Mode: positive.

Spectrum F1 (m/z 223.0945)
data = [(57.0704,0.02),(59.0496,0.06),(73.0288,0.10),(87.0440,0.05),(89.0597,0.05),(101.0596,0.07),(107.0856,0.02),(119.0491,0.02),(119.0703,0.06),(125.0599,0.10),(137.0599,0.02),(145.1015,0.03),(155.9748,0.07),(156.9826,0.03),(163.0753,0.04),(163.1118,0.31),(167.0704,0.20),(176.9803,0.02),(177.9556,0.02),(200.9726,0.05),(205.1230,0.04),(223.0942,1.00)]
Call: C10H16NaO4+; most likely C10H16O4 as [M+Na]+. No structure assigned. A better scan would help confirm this. Estimated probability 0.71. RT = 2.0 min.
Peaks:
  57.0704 = C4H9+
  59.0496 = C3H7O+
  73.0288 = C3H5O2+
  87.0440 = C4H7O2+
  89.0597 = C4H9O2+
  101.0596 = C5H9O2+
  107.0856 = C8H11+
  119.0491 = C8H7O+
  119.0703 = C5H11O3+
  125.0599 = C7H9O2+ (loss of C3H7NaO2)
  137.0599 = C8H9O2+ (loss of C2H7NaO2)
  163.0753 = C10H11O2+ (loss of H5NaO2)
  167.0704 = C9H11O3+ (loss of CH5NaO)
  223.0942 = C10H16NaO4+ precursor

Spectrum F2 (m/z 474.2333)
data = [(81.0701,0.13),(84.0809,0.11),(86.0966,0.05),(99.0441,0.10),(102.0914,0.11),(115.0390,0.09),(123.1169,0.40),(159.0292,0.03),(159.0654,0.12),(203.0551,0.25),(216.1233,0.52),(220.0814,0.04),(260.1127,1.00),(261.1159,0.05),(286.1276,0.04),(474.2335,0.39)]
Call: Best ion formula, uncertain: C22H36NO10+. Estimated probability 0.70. RT = 2.0 min.
Peaks:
  81.0701 = C6H9+
  84.0809 = C5H10N+
  86.0966 = C5H12N+
  99.0441 = C5H7O2+
  102.0914 = C5H12NO+
  115.0390 = C5H7O3+
  123.1169 = C9H15+
  159.0654 = C7H11O4+
  203.0551 = C8H11O6+
  216.1233 = C10H18NO4+
  220.0814 = C8H14NO6+
  260.1127 = C11H18NO6+
  286.1276 = C13H20NO6+
  474.2335 = C22H36NO10+ precursor

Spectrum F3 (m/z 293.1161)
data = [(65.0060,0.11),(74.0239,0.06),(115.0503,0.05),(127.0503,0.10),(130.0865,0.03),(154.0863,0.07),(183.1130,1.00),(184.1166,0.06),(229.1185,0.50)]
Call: C11H21N2O5S+; most likely C11H20N2O5S as [M+H]+. No structure assigned. Estimated probability 0.83. RT = 2.0 min.
Peaks:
  65.0060 = CH5OS+
  74.0239 = C2H4NO2+
  115.0503 = C4H7N2O2+
  127.0503 = C5H7N2O2+
  154.0863 = C8H12NO2+
  183.1130 = C9H15N2O2+
  229.1185 = C10H17N2O4+ (loss of CH4OS)

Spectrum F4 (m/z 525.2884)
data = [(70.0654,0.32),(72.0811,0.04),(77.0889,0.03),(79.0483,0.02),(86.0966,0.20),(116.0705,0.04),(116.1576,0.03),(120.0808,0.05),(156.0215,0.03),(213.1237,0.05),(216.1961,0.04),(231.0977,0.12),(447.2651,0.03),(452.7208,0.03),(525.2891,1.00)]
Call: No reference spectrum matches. Formula: undetermined. Fragments with one fitting formula: 120.0808 C8H10N+, 116.0705 C5H10NO2+, 86.0966 C5H12N+, 72.0811 C4H10N+, 70.0654 C4H8N+. Possible markers: 120.0808 (phenylalanine immonium), 86.0966 (leucine or isoleucine immonium), 70.0654 (proline immonium). RT = 2.1 min

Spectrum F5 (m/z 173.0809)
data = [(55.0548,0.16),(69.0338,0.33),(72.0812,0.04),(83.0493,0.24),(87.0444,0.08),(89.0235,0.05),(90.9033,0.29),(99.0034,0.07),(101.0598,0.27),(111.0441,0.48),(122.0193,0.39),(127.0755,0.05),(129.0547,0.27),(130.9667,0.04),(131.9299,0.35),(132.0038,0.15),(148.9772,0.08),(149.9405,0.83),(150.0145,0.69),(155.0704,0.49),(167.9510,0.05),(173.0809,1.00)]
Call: Composition C8H13O4+; not identified further. May be an in-source fragment. RT = 2.1 min

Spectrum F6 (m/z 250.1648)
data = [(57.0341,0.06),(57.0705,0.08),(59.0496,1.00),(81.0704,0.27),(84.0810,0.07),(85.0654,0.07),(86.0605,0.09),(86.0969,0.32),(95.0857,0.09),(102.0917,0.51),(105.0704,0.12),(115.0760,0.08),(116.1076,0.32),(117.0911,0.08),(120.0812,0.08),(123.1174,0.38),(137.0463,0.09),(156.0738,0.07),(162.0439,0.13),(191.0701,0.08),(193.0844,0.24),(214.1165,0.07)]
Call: Best ion formula, uncertain: C11H24NO5+. Estimated probability 0.61. RT = 2.1 min.
Peaks:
  57.0341 = C3H5O+
  57.0705 = C4H9+
  59.0496 = C3H7O+
  81.0704 = C6H9+
  84.0810 = C5H10N+
  85.0654 = C5H9O+
  86.0605 = C4H8NO+
  86.0969 = C5H12N+
  95.0857 = C7H11+
  102.0917 = C5H12NO+
  105.0704 = C8H9+
  115.0760 = C6H11O2+
  116.1076 = C6H14NO+
  117.0911 = C6H13O2+
  120.0812 = C8H10N+
  123.1174 = C9H15+

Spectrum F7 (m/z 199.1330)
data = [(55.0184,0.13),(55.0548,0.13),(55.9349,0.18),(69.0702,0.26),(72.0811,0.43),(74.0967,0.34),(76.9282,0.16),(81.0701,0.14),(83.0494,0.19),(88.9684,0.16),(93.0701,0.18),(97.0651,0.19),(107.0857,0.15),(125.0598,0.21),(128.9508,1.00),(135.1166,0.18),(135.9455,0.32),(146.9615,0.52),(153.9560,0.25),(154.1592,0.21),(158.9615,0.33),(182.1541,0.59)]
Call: Best ion formula, uncertain: C11H19O3+. Some main peaks are unassigned, so the spectrum may be mixed. RT = 2.1 min

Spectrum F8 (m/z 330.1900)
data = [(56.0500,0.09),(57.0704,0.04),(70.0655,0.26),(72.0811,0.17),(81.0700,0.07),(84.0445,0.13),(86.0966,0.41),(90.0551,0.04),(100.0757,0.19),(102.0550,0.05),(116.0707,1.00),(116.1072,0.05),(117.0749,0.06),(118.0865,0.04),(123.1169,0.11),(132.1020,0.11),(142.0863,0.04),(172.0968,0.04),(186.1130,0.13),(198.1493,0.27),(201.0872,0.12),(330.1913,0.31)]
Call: Best ion formula, uncertain: C16H28NO6+. Estimated probability 0.59. RT = 2.1 min.
Peaks:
  56.0500 = C3H6N+
  57.0704 = C4H9+
  70.0655 = C4H8N+
  72.0811 = C4H10N+
  81.0700 = C6H9+
  84.0445 = C4H6NO+
  86.0966 = C5H12N+
  90.0551 = C3H8NO2+
  100.0757 = C5H10NO+
  102.0550 = C4H8NO2+
  116.0707 = C5H10NO2+
  116.1072 = C6H14NO+
  123.1169 = C9H15+
  132.1020 = C6H14NO2+
  186.1130 = C9H16NO3+
  198.1493 = C11H20NO2+
  330.1913 = C16H28NO6+ precursor

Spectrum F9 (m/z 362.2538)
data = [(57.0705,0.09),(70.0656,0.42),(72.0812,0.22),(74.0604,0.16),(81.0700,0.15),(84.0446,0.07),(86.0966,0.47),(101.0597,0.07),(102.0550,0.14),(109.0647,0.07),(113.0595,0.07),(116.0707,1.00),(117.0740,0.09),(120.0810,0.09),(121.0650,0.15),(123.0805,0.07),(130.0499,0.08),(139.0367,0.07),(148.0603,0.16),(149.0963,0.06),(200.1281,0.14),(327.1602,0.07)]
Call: Best ion formula, uncertain: C18H36NO6+. Estimated probability 0.59. RT = 2.1 min.
Peaks:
  57.0705 = C4H9+
  70.0656 = C4H8N+
  72.0812 = C4H10N+
  74.0604 = C3H8NO+
  81.0700 = C6H9+
  84.0446 = C4H6NO+
  86.0966 = C5H12N+
  101.0597 = C5H9O2+
  102.0550 = C4H8NO2+
  109.0647 = C7H9O+
  113.0595 = C6H9O2+
  116.0707 = C5H10NO2+
  120.0810 = C8H10N+
  121.0650 = C8H9O+
  123.0805 = C8H11O+
  130.0499 = C5H8NO3+
  148.0603 = C5H10NO4+
  149.0963 = C10H13O+
  200.1281 = C10H18NO3+

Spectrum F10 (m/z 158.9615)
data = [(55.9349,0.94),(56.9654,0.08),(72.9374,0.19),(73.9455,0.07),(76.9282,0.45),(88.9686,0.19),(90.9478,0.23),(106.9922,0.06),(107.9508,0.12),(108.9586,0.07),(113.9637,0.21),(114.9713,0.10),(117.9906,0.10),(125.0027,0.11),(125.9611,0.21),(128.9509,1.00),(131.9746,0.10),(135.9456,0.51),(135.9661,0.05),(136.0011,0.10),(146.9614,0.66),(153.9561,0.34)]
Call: Reads as inorganic or metal-containing ion. Estimated probability 0.80. RT = 2.1 min

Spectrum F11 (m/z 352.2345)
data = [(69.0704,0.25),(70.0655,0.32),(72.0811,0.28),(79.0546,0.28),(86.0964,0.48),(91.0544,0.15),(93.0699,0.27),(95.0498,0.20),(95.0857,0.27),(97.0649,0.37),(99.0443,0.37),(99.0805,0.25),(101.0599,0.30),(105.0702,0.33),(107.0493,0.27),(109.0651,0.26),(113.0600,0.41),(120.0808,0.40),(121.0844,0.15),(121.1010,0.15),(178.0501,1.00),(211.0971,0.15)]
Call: Best ion formula, uncertain: C16H34NO7+. A better scan would help confirm this. Estimated probability 0.81. RT = 2.1 min.
Peaks:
  69.0704 = C5H9+
  79.0546 = C6H7+
  91.0544 = C7H7+
  93.0699 = C7H9+
  95.0498 = C6H7O+
  95.0857 = C7H11+
  97.0649 = C6H9O+
  99.0443 = C5H7O2+
  99.0805 = C6H11O+
  101.0599 = C5H9O2+
  105.0702 = C8H9+
  107.0493 = C7H7O+
  109.0651 = C7H9O+
  113.0600 = C6H9O2+
  121.1010 = C9H13+

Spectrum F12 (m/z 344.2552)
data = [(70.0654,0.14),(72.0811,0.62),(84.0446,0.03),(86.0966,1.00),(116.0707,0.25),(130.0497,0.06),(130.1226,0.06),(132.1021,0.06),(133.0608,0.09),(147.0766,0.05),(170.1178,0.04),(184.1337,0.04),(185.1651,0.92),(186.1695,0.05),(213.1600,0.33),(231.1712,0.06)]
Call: Tentatively Val-Leu-Ile, CCC(C)C(NC(=O)C(CC(C)C)NC(=O)C(N)C(C)C)C(=O)O or a related isomer (C17H33N3O4, [M+H]+). Class: Polypeptides. Estimated probability 0.51. RT = 2.1 min.
Candidates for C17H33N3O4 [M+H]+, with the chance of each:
  Val-Ile-Ile, CCC(C)C(NC(=O)C(NC(=O)C(N)C(C)C)C(C)CC)C(=O)O (6%)
  Val-Ile-Leu, CCC(C)C(NC(=O)C(N)C(C)C)C(=O)NC(CC(C)C)C(=O)O (4%)
  Val-Leu-Ile, CCC(C)C(NC(=O)C(CC(C)C)NC(=O)C(N)C(C)C)C(=O)O (3%)
  something else (87%)
Peaks:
  70.0654 = C4H8N+
  72.0811 = C4H10N+
  86.0966 = C5H12N+
  116.0707 = C5H10NO2+
  130.0497 = C5H8NO3+
  130.1226 = C7H16NO+
  132.1021 = C6H14NO2+
  133.0608 = C4H9N2O3+
  147.0766 = C5H11N2O3+
  184.1337 = C10H18NO2+
  185.1651 = C10H21N2O+
  213.1600 = C11H21N2O2+
  231.1712 = C11H23N2O3+

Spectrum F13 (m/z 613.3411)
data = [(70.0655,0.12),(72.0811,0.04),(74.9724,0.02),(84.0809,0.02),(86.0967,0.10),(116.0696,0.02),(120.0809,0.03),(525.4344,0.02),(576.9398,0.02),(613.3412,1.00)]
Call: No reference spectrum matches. Formula: undetermined. Fragments with one fitting formula: 120.0809 C8H10N+, 86.0967 C5H12N+, 84.0809 C5H10N+, 72.0811 C4H10N+, 70.0655 C4H8N+. Possible markers: 120.0809 (phenylalanine immonium), 86.0967 (leucine or isoleucine immonium), 84.0809 (lysine or pipecolate immonium). RT = 2.2 min

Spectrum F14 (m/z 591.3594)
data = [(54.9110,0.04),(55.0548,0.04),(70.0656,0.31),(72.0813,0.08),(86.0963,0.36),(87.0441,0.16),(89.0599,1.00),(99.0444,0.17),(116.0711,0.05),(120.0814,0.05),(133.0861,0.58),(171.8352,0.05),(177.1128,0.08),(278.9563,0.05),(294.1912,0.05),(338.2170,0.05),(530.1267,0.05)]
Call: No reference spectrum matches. Formula: undetermined. Fragments with one fitting formula: 89.0599 C4H9O2+, 87.0441 C4H7O2+, 86.0963 C5H12N+, 72.0813 C4H10N+, 70.0656 C4H8N+. Possible markers: 89.0599 (polyethylene glycol unit), 86.0963 (leucine or isoleucine immonium), 70.0656 (proline immonium). RT = 2.2 min

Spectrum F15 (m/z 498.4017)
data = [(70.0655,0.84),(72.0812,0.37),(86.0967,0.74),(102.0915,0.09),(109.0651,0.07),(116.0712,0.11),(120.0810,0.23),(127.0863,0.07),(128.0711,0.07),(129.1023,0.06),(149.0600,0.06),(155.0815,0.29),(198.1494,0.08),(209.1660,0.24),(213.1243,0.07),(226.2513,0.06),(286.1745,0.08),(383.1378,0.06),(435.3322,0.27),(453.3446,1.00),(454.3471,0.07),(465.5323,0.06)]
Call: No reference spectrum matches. Formula: undetermined. Mass differences fit C2H7N to 453.3446. Fragments with one fitting formula: 128.0711 C6H10NO2+, 120.0810 C8H10N+, 116.0712 C5H10NO2+, 86.0967 C5H12N+, 72.0812 C4H10N+, 70.0655 C4H8N+. Possible markers: 120.0810 (phenylalanine immonium), 86.0967 (leucine or isoleucine immonium), 70.0655 (proline immonium). RT = 2.2 min

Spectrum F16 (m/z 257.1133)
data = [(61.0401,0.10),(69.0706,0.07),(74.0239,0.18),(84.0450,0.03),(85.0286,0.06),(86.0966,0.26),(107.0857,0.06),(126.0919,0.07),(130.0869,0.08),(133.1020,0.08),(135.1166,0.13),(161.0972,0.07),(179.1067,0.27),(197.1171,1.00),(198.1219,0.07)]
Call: Best ion formula, uncertain: C11H17N2O5+. This ion alone may not settle the call. RT = 2.2 min

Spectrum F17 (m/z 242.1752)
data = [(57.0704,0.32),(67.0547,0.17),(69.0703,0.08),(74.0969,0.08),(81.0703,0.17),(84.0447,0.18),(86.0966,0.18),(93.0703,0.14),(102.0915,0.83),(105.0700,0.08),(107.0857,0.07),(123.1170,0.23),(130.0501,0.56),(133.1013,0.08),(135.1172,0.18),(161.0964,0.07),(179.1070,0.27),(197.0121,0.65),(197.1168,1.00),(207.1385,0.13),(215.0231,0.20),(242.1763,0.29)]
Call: Best ion formula, uncertain: C13H24NO3+. Estimated probability 0.81. RT = 2.2 min.
Peaks:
  57.0704 = C4H9+
  67.0547 = C5H7+
  69.0703 = C5H9+
  81.0703 = C6H9+
  93.0703 = C7H9+
  105.0700 = C8H9+
  107.0857 = C8H11+
  123.1170 = C9H15+
  133.1013 = C10H13+
  135.1172 = C10H15+
  161.0964 = C11H13O+ (loss of C2H11NO2)
  179.1070 = C11H15O2+ (loss of C2H9NO)
  197.1168 = C11H17O3+ (loss of C2H7N)
  207.1385 = C13H19O2+ (loss of H2O + NH3)
  242.1763 = C13H24NO3+ precursor

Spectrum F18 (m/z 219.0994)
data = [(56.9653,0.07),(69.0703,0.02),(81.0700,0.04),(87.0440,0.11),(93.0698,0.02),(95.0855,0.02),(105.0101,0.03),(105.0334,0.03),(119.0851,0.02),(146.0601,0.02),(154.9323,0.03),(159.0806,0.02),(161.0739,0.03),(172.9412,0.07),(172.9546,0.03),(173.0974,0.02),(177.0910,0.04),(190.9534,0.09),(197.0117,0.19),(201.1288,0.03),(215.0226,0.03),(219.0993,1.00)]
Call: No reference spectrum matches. Formula: undetermined. Fragments with one fitting formula: 119.0851 C9H11+, 95.0855 C7H11+, 93.0698 C7H9+, 87.0440 C4H7O2+, 81.0700 C6H9+, 69.0703 C5H9+. RT = 2.2 min

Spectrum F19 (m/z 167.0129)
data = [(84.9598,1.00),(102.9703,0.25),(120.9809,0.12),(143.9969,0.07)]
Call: Reads as inorganic or metal-containing ion. Estimated probability 0.80. RT = 2.2 min

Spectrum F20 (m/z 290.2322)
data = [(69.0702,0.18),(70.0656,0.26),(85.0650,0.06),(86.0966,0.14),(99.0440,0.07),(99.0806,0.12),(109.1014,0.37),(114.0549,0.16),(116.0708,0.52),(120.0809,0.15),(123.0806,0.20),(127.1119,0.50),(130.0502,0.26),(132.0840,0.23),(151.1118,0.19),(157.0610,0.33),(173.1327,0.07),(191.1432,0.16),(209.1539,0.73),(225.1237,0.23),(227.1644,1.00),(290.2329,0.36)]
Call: Composition C15H32NO4+; not identified further. A better scan would help confirm this. Estimated probability 0.90. RT = 2.2 min.
Peaks:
  69.0702 = C5H9+
  85.0650 = C5H9O+
  99.0440 = C5H7O2+
  99.0806 = C6H11O+
  109.1014 = C8H13+
  123.0806 = C8H11O+
  127.1119 = C8H15O+
  151.1118 = C10H15O+
  173.1327 = C13H17+
  191.1432 = C13H19O+ (loss of C2H13NO3)
  209.1539 = C13H21O2+ (loss of C2H11NO2)
  227.1644 = C13H23O3+ (loss of C2H9NO)
  290.2329 = C15H32NO4+ precursor

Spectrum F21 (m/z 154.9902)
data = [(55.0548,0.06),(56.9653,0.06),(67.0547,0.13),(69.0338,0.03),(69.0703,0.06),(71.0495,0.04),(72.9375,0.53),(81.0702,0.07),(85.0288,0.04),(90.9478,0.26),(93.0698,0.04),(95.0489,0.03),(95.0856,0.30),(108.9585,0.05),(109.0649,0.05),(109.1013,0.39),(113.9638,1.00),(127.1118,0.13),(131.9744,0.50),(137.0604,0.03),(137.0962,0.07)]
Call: Probably not a sample metabolite as such: iron adduct ion, FeC4H7N2O+. Estimated probability 0.95. RT = 2.2 min

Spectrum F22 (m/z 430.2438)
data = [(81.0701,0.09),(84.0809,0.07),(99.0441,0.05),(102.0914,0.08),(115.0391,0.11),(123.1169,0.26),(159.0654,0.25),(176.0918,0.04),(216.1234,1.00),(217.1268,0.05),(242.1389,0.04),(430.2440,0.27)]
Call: [M+H]+ of C21H35NO8, probably COC(=O)CCC(=O)OCCN1C(C)(C)CC(OC(=O)CCC(=O)OC)CC1(C)C. Class: Carboxylic acids and derivatives. Estimated probability 0.78. RT = 2.2 min.
Candidates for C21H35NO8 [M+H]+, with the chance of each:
  COC(=O)CCC(=O)OCCN1C(C)(C)CC(OC(=O)CCC(=O)OC)CC1(C)C (78%)
  something else (22%)
Peaks:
  81.0701 = C6H9+
  84.0809 = C5H10N+ tetrahydropyridinium (piperidine type)
  99.0441 = C5H7O2+
  102.0914 = C5H12NO+
  115.0391 = C5H7O3+
  123.1169 = C9H15+
  159.0654 = C7H11O4+
  176.0918 = C7H14NO4+
  216.1234 = C10H18NO4+
  430.2440 = C21H36NO8+ precursor

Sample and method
Source given for the study: environmental samples
Mass spectrometer: Q Exactive
Preparation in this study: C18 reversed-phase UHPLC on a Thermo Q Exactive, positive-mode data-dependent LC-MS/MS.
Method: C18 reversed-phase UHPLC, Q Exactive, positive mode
Study: EMP 500 Metabolomics
